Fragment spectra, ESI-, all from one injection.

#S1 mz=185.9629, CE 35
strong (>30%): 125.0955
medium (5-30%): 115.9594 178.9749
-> Reads as inorganic or metal-containing ion. A better scan would help confirm this. RT 1229 s.

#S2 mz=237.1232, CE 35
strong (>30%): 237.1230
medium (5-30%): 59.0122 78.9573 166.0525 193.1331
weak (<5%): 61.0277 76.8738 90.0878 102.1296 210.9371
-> Ion formula probably C12H17N2O3-. A better scan would help confirm this. RT 1233 s.

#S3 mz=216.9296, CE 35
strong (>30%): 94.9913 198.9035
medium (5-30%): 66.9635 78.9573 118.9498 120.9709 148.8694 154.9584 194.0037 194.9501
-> Reads as inorganic or metal-containing ion. RT 1233 s.

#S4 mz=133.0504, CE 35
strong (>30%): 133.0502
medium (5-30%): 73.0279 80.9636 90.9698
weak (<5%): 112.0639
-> Ion formula probably C5H9O4-. RT 1240 s.

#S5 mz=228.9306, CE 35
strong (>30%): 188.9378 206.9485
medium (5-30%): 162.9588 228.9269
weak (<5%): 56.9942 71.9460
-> Reads as inorganic or metal-containing ion. RT 1247 s.

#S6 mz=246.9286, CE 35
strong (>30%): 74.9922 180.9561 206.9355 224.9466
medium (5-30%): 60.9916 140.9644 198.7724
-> Reads as inorganic or metal-containing ion. RT 1254 s.

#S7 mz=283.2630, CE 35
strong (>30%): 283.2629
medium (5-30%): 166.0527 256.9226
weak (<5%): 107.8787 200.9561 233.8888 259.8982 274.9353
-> Ion formula probably C18H35O2-. RT 1255 s.

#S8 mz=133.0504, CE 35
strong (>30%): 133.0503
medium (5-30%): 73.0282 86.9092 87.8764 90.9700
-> Ion formula probably C5H9O4-. RT 1265 s.

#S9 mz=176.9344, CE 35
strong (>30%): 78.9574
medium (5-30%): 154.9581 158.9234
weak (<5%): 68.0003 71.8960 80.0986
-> Reads as inorganic or metal-containing ion. RT 1265 s.

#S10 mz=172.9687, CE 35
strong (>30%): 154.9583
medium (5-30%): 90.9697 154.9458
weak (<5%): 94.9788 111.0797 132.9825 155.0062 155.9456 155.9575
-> Reads as inorganic or metal-containing ion. RT 1272 s.

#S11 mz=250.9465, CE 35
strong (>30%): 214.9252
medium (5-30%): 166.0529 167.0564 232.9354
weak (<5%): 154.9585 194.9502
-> Reads as inorganic or metal-containing ion. RT 1275 s.

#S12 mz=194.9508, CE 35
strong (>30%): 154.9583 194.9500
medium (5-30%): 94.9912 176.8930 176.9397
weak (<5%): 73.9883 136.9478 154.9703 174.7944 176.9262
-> Reads as inorganic or metal-containing ion. RT 1276 s.

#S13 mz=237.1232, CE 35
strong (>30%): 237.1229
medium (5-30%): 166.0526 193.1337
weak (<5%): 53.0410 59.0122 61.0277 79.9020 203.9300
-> Ion formula probably C12H17N2O3-. A better scan would help confirm this. RT 1283 s.

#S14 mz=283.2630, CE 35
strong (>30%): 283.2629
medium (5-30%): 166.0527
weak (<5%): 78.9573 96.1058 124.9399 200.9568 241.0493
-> Ion formula probably C18H35O2-. RT 1283 s.

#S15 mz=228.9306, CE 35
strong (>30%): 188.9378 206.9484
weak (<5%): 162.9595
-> Reads as inorganic or metal-containing ion. RT 1290 s.

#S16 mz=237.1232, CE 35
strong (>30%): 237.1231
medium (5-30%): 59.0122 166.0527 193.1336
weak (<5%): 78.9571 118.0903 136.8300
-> Ion formula probably C12H17N2O3-. A better scan would help confirm this. RT 1307 s.

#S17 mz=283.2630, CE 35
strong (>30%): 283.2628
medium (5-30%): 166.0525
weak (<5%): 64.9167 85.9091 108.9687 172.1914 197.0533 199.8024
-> Ion formula probably C18H35O2-. RT 1311 s.

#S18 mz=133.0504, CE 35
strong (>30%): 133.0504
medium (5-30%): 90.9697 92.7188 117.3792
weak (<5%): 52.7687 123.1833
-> Ion formula probably C5H9O4-. A better scan would help confirm this. RT 1314 s.

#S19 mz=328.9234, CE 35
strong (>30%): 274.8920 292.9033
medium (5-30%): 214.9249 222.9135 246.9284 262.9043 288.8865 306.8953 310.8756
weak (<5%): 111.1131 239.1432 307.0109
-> Reads as inorganic or metal-containing ion. RT 1318 s.

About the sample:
Organism or sample type: Mus musculus
MS platform: Thermo Q Exactive Orbitrap
Health: normal pregnancy (euglycemic)
Time: embryonic day 10
Material: fetal brain
Genotype: wild type dam
Treatment: 13C-glucose infusion of dam for 3 hours
This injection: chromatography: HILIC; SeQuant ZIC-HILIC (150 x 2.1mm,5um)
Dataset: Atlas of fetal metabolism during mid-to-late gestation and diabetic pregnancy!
